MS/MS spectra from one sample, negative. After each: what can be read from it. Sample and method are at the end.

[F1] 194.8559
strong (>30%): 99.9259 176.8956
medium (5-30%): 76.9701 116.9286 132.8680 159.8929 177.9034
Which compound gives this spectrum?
Likely inorganic or metal-containing ion. The spectrum may be mixed. Elutes at 1107 s. CE 77.

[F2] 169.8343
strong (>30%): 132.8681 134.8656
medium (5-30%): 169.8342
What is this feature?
Likely inorganic or metal-containing ion. A better scan would help confirm this. Elutes at 1108 s. CE 77.

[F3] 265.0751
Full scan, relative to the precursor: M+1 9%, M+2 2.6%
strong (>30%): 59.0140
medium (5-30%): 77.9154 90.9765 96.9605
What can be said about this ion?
Ion formula probably C10H17O6S-. Elutes at 1108 s. CE 77.
Assigned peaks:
96.9605 HO4S- (loss of C10H16O2)
59.0140 C2H3O2-

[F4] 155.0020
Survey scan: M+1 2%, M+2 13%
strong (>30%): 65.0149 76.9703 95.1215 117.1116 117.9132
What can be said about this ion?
Ion formula probably C3H7O5S-. Elutes at 1108 s. CE 77.

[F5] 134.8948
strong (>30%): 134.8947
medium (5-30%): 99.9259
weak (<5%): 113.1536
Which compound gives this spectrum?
Likely inorganic or metal-containing ion. A better scan would help confirm this. The spectrum may be mixed. Elutes at 1109 s. CE 77.

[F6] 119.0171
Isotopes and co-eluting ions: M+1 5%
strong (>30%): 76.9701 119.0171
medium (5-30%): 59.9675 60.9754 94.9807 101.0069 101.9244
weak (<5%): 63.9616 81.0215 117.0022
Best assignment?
Ion formula probably C4H7O2S-. Likely class: Sulfonyls. Elutes at 1109 s. CE 77.
Assigned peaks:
119.0171 precursor
101.0069 C4H5OS- (loss of H2O)
76.9701 CHO2S- (loss of C3H6)
60.9754 CHOS- (loss of C3H6O)

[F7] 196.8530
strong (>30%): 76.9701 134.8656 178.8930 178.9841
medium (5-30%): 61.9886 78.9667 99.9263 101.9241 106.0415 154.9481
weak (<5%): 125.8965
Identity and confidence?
Likely inorganic or metal-containing ion. The spectrum may be mixed. Elutes at 1109 s. CE 77.

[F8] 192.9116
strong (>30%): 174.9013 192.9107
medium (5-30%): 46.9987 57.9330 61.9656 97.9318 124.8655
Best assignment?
Likely inorganic or metal-containing ion. Elutes at 1109 s. CE 77.

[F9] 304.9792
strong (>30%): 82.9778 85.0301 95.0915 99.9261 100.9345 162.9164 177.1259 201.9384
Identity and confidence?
Likely inorganic or metal-containing ion. Elutes at 1109 s. CE 77.

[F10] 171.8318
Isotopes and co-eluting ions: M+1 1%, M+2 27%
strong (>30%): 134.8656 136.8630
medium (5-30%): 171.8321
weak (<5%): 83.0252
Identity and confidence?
Likely inorganic or metal-containing ion. A better scan would help confirm this. Elutes at 1110 s. CE 77.

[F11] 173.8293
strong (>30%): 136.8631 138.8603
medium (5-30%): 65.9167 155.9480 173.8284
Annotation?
Likely inorganic or metal-containing ion. Elutes at 1110 s. CE 77.

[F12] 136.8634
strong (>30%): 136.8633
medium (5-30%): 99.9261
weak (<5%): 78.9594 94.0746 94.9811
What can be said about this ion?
Likely inorganic or metal-containing ion. A better scan would help confirm this. The spectrum may be mixed. Elutes at 1110 s. CE 77.

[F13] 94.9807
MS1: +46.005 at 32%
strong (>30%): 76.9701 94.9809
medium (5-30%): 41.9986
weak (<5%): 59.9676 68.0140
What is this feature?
Ion formula CH3O3S-; adduct and structure open. A better scan would help confirm this. Elutes at 1111 s. CE 77.
Structure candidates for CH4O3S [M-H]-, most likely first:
Methanesulfonic acid, CS(=O)(=O)O, p=0.23
C=S(=O)(O)O, p=0.03
none of these, p=0.74
Assigned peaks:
94.9809 precursor
76.9701 CHO2S- (loss of H2O)

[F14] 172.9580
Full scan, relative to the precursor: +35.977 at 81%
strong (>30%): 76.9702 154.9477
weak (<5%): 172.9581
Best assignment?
Likely inorganic or metal-containing ion. Elutes at 1111 s. CE 77.

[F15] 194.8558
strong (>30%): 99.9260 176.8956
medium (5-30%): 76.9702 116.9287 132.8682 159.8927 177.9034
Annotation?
Likely inorganic or metal-containing ion. The spectrum may be mixed. Elutes at 1111 s. CE 77.

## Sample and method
Acquired on: Thermo Orbitrap Exploris 240
Preparation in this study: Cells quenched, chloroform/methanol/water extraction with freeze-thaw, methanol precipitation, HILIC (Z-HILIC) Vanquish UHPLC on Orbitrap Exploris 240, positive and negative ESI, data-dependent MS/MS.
Run type: pooled QC
Sample: material: Bacterial cells
Data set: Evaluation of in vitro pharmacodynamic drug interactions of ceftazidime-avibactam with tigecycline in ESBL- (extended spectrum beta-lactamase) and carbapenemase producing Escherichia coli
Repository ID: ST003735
